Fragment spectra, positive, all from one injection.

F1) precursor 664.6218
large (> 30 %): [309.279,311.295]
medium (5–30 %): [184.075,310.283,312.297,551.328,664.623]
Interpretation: Tentative formulas, best first: C42H82NO4+, score 0.62. Assuming C42H82NO4+: fragment formulas: 311.295 C20H39O2+, 309.279 C20H37O2+. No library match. Observed at 8.4 min.

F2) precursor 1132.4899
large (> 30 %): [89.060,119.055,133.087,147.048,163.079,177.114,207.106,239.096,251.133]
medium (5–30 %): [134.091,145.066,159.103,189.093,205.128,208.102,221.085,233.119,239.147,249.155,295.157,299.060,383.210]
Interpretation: Small ions: 133.087 C6H13O3+, 89.060 C4H9O2+. Often a marker: 133.087 (polyethylene glycol unit), 89.060 (polyethylene glycol unit); isomers are possible. Formula: undetermined. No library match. Observed at 9.1 min.

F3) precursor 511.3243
large (> 30 %): [181.051 [C9H9O4+],267.156 [C13H24NaO4+]]
medium (5–30 %): [85.031,137.063,142.026,151.041,152.078,155.072,182.054,265.135,268.158,325.091,509.255]
small (≤ 5 %): [111.046,161.096 [C11H13O+],163.073 [C8H12NaO2+],189.093,217.092,269.161,293.134,317.145]
Interpretation: The ion is C26H48NaO8+. A better scan would help confirm this. Confidence 0.96. Observed at 3.0 min.
Chance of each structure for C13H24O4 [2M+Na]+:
Brassylic acid, O=C(O)CCCCCCCCCCCC(=O)O: 30%
other: 70%

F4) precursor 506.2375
large (> 30 %): [309.149 [C20H21O3+ (C6H15NO6 lost)]]
medium (5–30 %): [97.104,135.082,140.075,161.062,165.083,171.122,200.117,209.089,221.084 [C15H11NO+•],227.091 [C11H15O5+],235.077 [C16H11O2+],251.122,267.100 [C17H15O3+],291.120,307.157 [C20H21NO2+•],335.185 [C19H27O5+ (C7H9NO4 lost)],345.122 [C18H19NO6+•],351.194 [C23H27O3+ (C3H9NO6 lost)],404.179,463.269,489.300]
Interpretation: C26H36NO9+; most likely C26H32O9 as [M+NH4]+. No structure assigned. A better scan would help confirm this. Confidence 0.89. Observed at 4.0 min.

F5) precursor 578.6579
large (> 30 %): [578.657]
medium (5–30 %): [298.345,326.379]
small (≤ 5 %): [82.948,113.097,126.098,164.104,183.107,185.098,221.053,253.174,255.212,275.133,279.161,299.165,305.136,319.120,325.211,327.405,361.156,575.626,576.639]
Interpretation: Tentative composition C40H84N+. Observed at 8.5 min.

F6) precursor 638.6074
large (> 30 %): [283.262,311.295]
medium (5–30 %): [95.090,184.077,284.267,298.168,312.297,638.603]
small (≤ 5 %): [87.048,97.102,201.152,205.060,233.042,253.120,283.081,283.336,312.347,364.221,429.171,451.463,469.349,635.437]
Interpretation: Tentative formulas, best first: C40H80NO4+, score 0.37. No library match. Observed at 8.2 min.

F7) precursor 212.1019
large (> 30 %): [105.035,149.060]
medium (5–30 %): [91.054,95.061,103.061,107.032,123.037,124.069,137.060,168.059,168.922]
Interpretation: Small ions: 95.061 C5H7N2+. Formula: undetermined. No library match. Observed at 3.3 min.

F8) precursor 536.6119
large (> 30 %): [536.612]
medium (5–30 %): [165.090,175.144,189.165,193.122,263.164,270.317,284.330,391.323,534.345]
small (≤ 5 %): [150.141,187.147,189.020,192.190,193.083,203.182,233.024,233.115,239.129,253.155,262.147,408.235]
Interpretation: Tentative composition C37H78N+. Observed at 7.5 min.

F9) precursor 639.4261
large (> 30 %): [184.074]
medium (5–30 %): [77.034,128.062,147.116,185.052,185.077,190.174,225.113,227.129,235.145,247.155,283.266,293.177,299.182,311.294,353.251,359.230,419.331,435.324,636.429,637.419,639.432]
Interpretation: Small ions: 147.116 C11H15+. Formula: undetermined. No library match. Observed at 6.9 min.

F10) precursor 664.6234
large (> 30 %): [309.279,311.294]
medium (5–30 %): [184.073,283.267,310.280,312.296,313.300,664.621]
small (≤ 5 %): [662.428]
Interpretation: Tentative formulas, best first: C42H82NO4+, score 0.75. Assuming C42H82NO4+: fragments: 311.294 C20H39O2+, 309.279 C20H37O2+. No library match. Observed at 7.8 min.

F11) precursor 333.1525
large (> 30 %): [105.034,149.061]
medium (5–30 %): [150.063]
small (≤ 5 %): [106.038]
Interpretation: Likely Diethylene glycol dibenzoate, O=C(OCCOCCOC(=O)c1ccccc1)c1ccccc1 (C18H18O5, [M+NH4]+). The selected precursor is its M+1 isotope peak. Confidence 0.72. Observed at 5.4 min.

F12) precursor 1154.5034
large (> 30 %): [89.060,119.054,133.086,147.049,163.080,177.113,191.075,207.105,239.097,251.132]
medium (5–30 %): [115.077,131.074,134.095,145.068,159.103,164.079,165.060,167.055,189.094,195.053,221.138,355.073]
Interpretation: Small ions: 133.086 C6H13O3+, 89.060 C4H9O2+. Often a marker: 133.086 (polyethylene glycol unit), 89.060 (polyethylene glycol unit); isomers are possible. Formula: undetermined. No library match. Observed at 9.1 min.

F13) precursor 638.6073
large (> 30 %): [283.264 [C18H35O2+],311.295 [C20H39O2+],638.606 [C40H80NO4+ precursor]]
medium (5–30 %): [284.267,312.299]
small (≤ 5 %): [95.090,233.176 [C12H25O4+]]
Interpretation: Tentative composition C40H80NO4+. Confidence 0.85. Observed at 8.7 min.

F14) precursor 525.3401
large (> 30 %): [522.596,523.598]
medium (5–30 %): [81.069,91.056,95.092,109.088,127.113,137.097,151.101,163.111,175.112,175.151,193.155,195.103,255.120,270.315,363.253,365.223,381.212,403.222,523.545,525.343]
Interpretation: Small ions: 127.113 C8H15O+. Formula: undetermined. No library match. Observed at 6.2 min.

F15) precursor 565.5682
large (> 30 %): [282.278 [C18H36NO+],298.347 [C20H44N+],310.312 [C20H40NO+]]
medium (5–30 %): [109.069,149.116,181.092,281.295 [C18H37N2+],283.279,287.150,299.311,299.348,300.351,301.332,309.323,311.311,311.346,327.343,389.191,562.380,562.440,562.619,563.642]
Interpretation: Tentative composition C36H73N2O2+. Confidence 0.58. Observed at 8.0 min.
Chance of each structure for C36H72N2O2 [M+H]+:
N-[2-(hexadecanoylamino)ethyl]octadecanamide, CCCCCCCCCCCCCCCCCC(=O)NCCNC(=O)CCCCCCCCCCCCCCC: 39%
N-[4-(hexadecanoylamino)butyl]hexadecanamide, CCCCCCCCCCCCCCCC(=O)NCCCCNC(=O)CCCCCCCCCCCCCCC: 3%
other: 58%

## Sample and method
Acquired on: maXis
Method: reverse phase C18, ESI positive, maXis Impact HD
Run type: blank
Title: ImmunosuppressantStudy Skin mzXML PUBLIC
